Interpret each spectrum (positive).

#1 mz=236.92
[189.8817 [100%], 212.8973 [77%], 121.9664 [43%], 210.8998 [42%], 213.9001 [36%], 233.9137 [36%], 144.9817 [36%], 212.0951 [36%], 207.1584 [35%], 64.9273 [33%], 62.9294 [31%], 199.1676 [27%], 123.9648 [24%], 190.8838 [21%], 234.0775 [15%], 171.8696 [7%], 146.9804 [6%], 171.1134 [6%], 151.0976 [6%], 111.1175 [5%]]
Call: Likely inorganic or metal-containing ion. Retention 56 s.

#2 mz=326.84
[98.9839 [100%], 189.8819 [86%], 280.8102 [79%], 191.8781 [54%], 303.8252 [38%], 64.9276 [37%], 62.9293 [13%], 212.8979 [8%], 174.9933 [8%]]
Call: Likely inorganic or metal-containing ion. Retention 57 s.

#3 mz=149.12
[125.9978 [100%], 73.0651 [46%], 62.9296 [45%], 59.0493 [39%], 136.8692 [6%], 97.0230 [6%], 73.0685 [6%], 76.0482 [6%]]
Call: No annotation. Retention 59 s.

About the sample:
Organism or sample type: Homo sapiens
Mass spectrometer: Q Exactive
This injection: method: pHILIC, Q Exactive, positive mode MS/MS; smoking: NonSmoker; extract: chloroform/methanol/water (1:3:1); material: urine; clinical group: resistant hypertension patients
Dataset: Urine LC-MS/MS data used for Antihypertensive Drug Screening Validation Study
